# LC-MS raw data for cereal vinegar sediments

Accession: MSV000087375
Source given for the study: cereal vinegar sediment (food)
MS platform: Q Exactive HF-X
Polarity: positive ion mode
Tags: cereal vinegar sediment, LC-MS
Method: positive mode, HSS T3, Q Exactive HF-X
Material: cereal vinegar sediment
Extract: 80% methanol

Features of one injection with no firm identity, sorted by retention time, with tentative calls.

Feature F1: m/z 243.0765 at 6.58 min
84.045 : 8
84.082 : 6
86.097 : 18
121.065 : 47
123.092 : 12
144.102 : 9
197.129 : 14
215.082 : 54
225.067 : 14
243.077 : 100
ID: C13H11N2O3+; most likely C13H10N2O3 as [M+H]+. No structure assigned.

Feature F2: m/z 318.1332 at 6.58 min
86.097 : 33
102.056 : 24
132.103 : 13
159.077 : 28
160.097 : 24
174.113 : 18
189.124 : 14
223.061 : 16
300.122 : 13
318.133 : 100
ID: Tentative composition C17H20NO5+.
Assigned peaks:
- 86.097 C5H12N+
- 102.056 C4H8NO2+
- 132.103 C6H14NO2+
- 160.097 C7H14NO3+
- 223.061 C11H11O5+ (C6H9N lost)
- 318.133 C17H20NO5+ precursor

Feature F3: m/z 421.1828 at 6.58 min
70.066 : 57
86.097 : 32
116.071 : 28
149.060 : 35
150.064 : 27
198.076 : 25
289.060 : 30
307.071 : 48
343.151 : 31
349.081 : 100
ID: Fragments with one fitting formula: 116.071 C5H10NO2+, 86.097 C5H12N+, 70.066 C4H8N+. Often a marker: 86.097 (leucine or isoleucine immonium), 70.066 (proline immonium); isomers are possible.

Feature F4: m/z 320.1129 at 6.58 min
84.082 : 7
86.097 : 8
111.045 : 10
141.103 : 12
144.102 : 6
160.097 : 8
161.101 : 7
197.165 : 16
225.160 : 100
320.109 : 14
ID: Tentative composition C16H18NO6+.

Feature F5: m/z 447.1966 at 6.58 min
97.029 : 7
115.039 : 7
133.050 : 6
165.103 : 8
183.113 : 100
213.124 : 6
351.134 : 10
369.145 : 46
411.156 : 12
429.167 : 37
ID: Fragments with one fitting formula: 165.103 C9H13N2O+, 115.039 C5H7O3+, 97.029 C5H5O2+.

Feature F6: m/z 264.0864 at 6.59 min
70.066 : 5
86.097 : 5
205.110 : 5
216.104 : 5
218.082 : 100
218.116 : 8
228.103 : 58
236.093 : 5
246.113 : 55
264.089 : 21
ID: Tentative composition C13H14NO5+.

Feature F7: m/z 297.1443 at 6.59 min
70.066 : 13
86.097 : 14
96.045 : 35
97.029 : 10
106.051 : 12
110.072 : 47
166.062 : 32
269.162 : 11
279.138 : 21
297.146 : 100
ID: Tentative composition C14H21N2O5+. This scan alone may not settle the call.

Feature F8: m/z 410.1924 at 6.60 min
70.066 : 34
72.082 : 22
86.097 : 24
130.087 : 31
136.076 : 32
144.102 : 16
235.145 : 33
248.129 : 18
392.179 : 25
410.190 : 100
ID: Candidate ion formulas, none certain: C19H28N3O7+ 0.82. The first would be C19H27N3O7 as [M+H]+. If C19H28N3O7+: peaks explained: 248.129 C14H18NO3+, 235.145 C13H19N2O2+, 144.102 C7H14NO2+, 136.076 C8H10NO+, 130.087 C6H12NO2+, 86.097 C5H12N+, 72.082 C4H10N+, 70.066 C4H8N+.

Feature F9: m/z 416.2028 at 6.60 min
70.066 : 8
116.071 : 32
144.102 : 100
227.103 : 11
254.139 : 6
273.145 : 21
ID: Tentative composition C18H30N3O8+.
Assigned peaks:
- 70.066 C4H8N+
- 116.071 C5H10NO2+
- 144.102 C7H14NO2+
- 227.103 C10H15N2O4+
- 254.139 C13H20NO4+
- 273.145 C12H21N2O5+

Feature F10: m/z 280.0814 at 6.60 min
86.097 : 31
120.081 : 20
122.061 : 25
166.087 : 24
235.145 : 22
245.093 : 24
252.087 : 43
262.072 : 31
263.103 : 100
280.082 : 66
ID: Tentative composition C13H14NO6+. This spectrum alone may not be enough to confirm it.

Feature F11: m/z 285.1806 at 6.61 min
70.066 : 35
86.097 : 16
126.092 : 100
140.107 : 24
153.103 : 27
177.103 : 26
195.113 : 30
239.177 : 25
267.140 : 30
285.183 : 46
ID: C14H25N2O4+; most likely C14H24N2O4 as [M+H]+. No structure assigned.
Assigned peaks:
- 70.066 C4H8N+
- 86.097 C5H12N+
- 126.092 C7H12NO+
- 140.107 C8H14NO+
- 153.103 C8H13N2O+
- 195.113 C10H15N2O2+ (C4H10O2 lost)
- 239.177 C13H23N2O2+ (CH2O2 lost)
- 285.183 C14H25N2O4+ precursor

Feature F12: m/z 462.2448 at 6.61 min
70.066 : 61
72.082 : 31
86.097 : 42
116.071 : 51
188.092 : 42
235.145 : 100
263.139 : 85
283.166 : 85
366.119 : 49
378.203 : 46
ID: C20H36N3O9+; most likely C20H35N3O9 as [M+H]+. No structure assigned.
Assigned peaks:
- 70.066 C4H8N+
- 72.082 C4H10N+
- 86.097 C5H12N+
- 116.071 C5H10NO2+
- 188.092 C8H14NO4+
- 235.145 C13H19N2O2+
- 283.166 C14H23N2O4+
- 378.203 C19H28N3O5+ (CH8O4 lost)

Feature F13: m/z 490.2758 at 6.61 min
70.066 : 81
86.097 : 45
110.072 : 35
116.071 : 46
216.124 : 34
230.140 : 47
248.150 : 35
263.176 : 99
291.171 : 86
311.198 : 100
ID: Candidate ion formulas, none certain: C22H40N3O9+ 0.26. Fragments with one fitting formula: 116.071 C5H10NO2+, 110.072 C5H8N3+, 86.097 C5H12N+, 70.066 C4H8N+. Often a marker: 110.072 (histidine immonium), 86.097 (leucine or isoleucine immonium), 70.066 (proline immonium); isomers are possible.

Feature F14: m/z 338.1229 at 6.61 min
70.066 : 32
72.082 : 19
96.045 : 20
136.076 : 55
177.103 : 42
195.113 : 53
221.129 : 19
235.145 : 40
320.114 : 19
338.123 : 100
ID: Mass differences fit H2O to 320.114. Fragments with one fitting formula: 136.076 C8H10NO+, 96.045 C5H6NO+, 72.082 C4H10N+, 70.066 C4H8N+. Often a marker: 136.076 (tyrosine immonium), 70.066 (proline immonium); isomers are possible.

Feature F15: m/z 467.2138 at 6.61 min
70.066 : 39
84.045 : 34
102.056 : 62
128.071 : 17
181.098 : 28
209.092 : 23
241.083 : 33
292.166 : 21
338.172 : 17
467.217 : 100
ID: Candidate ion formulas, none certain: C21H31N4O8+ 0.41. Mass differences fit C5H7NO3 to 338.172. Fragments with one fitting formula: 128.071 C6H10NO2+, 102.056 C4H8NO2+, 84.045 C4H6NO+, 70.066 C4H8N+. Often a marker: 84.045 (glutamate or glutamine fragment), 70.066 (proline immonium); isomers are possible.

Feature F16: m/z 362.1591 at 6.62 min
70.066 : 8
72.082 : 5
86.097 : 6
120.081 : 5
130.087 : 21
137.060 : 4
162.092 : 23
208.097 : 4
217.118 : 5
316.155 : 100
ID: Tentative composition C19H24NO6+.
Assigned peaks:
- 70.066 C4H8N+
- 72.082 C4H10N+
- 86.097 C5H12N+
- 120.081 C8H10N+
- 130.087 C6H12NO2+
- 137.060 C8H9O2+
- 162.092 C10H12NO+
- 316.155 C18H22NO4+ (CH2O2 lost)

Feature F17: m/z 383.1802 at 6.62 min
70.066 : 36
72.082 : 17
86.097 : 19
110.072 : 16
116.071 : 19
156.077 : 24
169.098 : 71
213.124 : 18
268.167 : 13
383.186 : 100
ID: Fragments with one fitting formula: 169.098 C8H13N2O2+, 156.077 C6H10N3O2+, 116.071 C5H10NO2+, 110.072 C5H8N3+, 86.097 C5H12N+, 72.082 C4H10N+, 70.066 C4H8N+. Often a marker: 110.072 (histidine immonium), 86.097 (leucine or isoleucine immonium), 70.066 (proline immonium); isomers are possible.

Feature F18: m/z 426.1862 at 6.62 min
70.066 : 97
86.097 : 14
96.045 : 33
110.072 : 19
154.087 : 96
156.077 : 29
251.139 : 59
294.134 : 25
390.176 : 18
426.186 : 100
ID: Candidate ion formulas, none certain: C19H28N3O8+ 0.31. Fragments with one fitting formula: 156.077 C6H10N3O2+, 154.087 C8H12NO2+, 110.072 C5H8N3+, 96.045 C5H6NO+, 86.097 C5H12N+, 70.066 C4H8N+. Often a marker: 110.072 (histidine immonium), 70.066 (proline immonium); isomers are possible.

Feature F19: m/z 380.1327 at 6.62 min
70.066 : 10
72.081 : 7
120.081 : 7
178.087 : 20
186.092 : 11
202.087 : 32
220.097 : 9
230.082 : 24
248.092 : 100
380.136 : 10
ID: Tentative composition C18H22NO8+.
Assigned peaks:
- 70.066 C4H8N+
- 72.081 C4H10N+
- 120.081 C8H10N+
- 178.087 C10H12NO2+
- 186.092 C12H12NO+
- 202.087 C12H12NO2+
- 220.097 C12H14NO3+
- 230.082 C13H12NO3+
- 248.092 C13H14NO4+
- 380.136 C18H22NO8+ precursor

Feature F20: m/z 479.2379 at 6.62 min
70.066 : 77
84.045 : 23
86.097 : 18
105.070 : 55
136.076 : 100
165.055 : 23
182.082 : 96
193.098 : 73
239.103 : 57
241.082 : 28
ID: Candidate ion formulas, none certain: C24H35N2O8+ 0.33. Fragments with one fitting formula: 136.076 C8H10NO+, 105.070 C8H9+, 86.097 C5H12N+, 84.045 C4H6NO+, 70.066 C4H8N+. Often a marker: 136.076 (tyrosine immonium), 86.097 (leucine or isoleucine immonium), 84.045 (glutamate or glutamine fragment); isomers are possible.

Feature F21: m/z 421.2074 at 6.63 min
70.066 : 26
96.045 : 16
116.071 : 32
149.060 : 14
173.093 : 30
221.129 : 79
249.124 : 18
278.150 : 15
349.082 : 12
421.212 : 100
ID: Candidate ion formulas, none certain: C20H29N4O6+ 0.14. Fragments with one fitting formula: 173.093 C7H13N2O3+, 116.071 C5H10NO2+, 96.045 C5H6NO+, 70.066 C4H8N+. Often a marker: 70.066 (proline immonium); isomers are possible.

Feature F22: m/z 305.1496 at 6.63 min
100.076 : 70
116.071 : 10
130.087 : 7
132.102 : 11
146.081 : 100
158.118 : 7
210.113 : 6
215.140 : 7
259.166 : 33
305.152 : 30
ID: Tentative composition C16H21N2O4+.
Assigned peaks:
- 100.076 C5H10NO+
- 116.071 C5H10NO2+
- 130.087 C6H12NO2+
- 132.102 C6H14NO2+
- 146.081 C6H12NO3+
- 158.118 C8H16NO2+
- 210.113 C11H16NO3+ (C5H5NO lost)
- 305.152 C16H21N2O4+ precursor

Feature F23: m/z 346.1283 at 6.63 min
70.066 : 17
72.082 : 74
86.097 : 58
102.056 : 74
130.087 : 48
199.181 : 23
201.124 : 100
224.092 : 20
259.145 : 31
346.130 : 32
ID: Fragments with one fitting formula: 130.087 C6H12NO2+, 102.056 C4H8NO2+, 86.097 C5H12N+, 72.082 C4H10N+, 70.066 C4H8N+. Often a marker: 86.097 (leucine or isoleucine immonium), 70.066 (proline immonium); isomers are possible.

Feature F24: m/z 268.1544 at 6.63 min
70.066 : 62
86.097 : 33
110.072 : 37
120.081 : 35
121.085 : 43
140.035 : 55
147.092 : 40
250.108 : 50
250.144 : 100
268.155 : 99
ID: Tentative composition C14H22NO4+.
Assigned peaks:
- 70.066 C4H8N+
- 86.097 C5H12N+
- 120.081 C8H10N+
- 140.035 C6H6NO3+
- 250.144 C14H20NO3+ (H2O lost)
- 268.155 C14H22NO4+ precursor

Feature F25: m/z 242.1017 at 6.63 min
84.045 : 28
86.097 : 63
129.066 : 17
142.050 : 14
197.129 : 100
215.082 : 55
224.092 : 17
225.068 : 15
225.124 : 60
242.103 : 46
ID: Tentative composition C11H16NO5+. This scan alone may not settle the call. Much of the strong signal is not assigned to this ion.

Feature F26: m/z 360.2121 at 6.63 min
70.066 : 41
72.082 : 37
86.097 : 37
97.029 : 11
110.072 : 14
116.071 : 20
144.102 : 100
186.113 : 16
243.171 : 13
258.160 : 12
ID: C16H30N3O6+; most likely C16H29N3O6 as [M+H]+. No structure assigned. This scan alone may not settle the call.
Assigned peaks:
- 70.066 C4H8N+
- 72.082 C4H10N+
- 86.097 C5H12N+
- 97.029 C5H5O2+
- 110.072 C5H8N3+
- 116.071 C5H10NO2+
- 144.102 C7H14NO2+
- 186.113 C9H16NO3+
- 243.171 C12H23N2O3+
Chance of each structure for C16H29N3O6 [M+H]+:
- 0.05 Leu-Val-Glu, CC(C)CC(N)C(=O)NC(C(=O)NC(CCC(=O)O)C(=O)O)C(C)C
- 0.04 Ile-Ile-Asp, CCC(C)C(N)C(=O)NC(C(=O)NC(CC(=O)O)C(=O)O)C(C)CC
- 0.04 Leu-Leu-Asp, CC(C)CC(N)C(=O)NC(CC(C)C)C(=O)NC(CC(=O)O)C(=O)O
- 0.03 Leu-Ile-Asp, CCC(C)C(NC(=O)C(N)CC(C)C)C(=O)NC(CC(=O)O)C(=O)O
- 0.84 something else

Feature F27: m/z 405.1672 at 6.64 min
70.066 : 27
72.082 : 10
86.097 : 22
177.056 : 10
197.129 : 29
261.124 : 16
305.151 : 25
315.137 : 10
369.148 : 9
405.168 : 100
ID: Mass differences fit 2 H2O to 369.148. Fragments with one fitting formula: 86.097 C5H12N+, 72.082 C4H10N+, 70.066 C4H8N+. Often a marker: 86.097 (leucine or isoleucine immonium), 70.066 (proline immonium); isomers are possible.

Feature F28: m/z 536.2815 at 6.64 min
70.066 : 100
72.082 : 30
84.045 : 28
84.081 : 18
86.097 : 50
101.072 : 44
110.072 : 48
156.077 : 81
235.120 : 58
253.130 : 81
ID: Fragments with one fitting formula: 156.077 C6H10N3O2+, 110.072 C5H8N3+, 101.072 C4H9N2O+, 86.097 C5H12N+, 84.081 C5H10N+, 84.045 C4H6NO+, 72.082 C4H10N+, 70.066 C4H8N+. Often a marker: 110.072 (histidine immonium), 86.097 (leucine or isoleucine immonium), 84.081 (lysine or pipecolate immonium); isomers are possible.

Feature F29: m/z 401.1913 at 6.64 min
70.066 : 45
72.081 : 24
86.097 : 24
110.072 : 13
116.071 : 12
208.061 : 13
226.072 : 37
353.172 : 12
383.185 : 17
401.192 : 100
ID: Candidate ion formulas, none certain: C18H29N2O8+ 0.39. Fragments with one fitting formula: 116.071 C5H10NO2+, 110.072 C5H8N3+, 86.097 C5H12N+, 72.081 C4H10N+, 70.066 C4H8N+. Often a marker: 110.072 (histidine immonium), 86.097 (leucine or isoleucine immonium), 70.066 (proline immonium); isomers are possible.

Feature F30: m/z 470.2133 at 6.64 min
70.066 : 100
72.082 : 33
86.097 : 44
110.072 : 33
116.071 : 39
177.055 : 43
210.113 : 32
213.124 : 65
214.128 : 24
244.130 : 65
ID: Candidate ion formulas, none certain: C21H32N3O9+ 0.46. Fragments with one fitting formula: 116.071 C5H10NO2+, 110.072 C5H8N3+, 86.097 C5H12N+, 72.082 C4H10N+, 70.066 C4H8N+. Often a marker: 110.072 (histidine immonium), 86.097 (leucine or isoleucine immonium), 70.066 (proline immonium); isomers are possible.

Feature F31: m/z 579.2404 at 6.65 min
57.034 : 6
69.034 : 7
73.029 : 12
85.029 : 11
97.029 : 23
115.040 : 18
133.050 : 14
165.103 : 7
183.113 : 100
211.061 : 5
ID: Candidate ion formulas, none certain: C24H39N2O14+ 0.30. Fragments with one fitting formula: 165.103 C9H13N2O+, 115.040 C5H7O3+, 97.029 C5H5O2+, 85.029 C4H5O2+, 73.029 C3H5O2+, 69.034 C4H5O+, 57.034 C3H5O+.

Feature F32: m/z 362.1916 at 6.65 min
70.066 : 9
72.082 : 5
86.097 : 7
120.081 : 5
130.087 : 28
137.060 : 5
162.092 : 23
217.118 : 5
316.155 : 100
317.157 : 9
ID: Tentative composition C15H28N3O7+. This scan alone may not settle the call.

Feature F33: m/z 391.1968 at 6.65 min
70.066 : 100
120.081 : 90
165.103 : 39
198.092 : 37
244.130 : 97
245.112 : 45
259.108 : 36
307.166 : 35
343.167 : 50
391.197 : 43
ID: Tentative composition C19H27N4O5+. Another ion of the same compound would help confirm this.
Assigned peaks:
- 70.066 C4H8N+
- 120.081 C8H10N+
- 165.103 C9H13N2O+
- 198.092 C13H12NO+
- 244.130 C10H18N3O4+
- 259.108 C14H15N2O3+
- 307.166 C16H23N2O4+ (C3H4N2O lost)
- 391.197 C19H27N4O5+ precursor

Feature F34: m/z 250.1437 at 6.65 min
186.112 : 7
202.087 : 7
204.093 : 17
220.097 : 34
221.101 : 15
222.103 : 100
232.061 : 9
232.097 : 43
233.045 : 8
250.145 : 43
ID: Tentative composition C14H20NO3+. Another ion of the same compound would help confirm this.
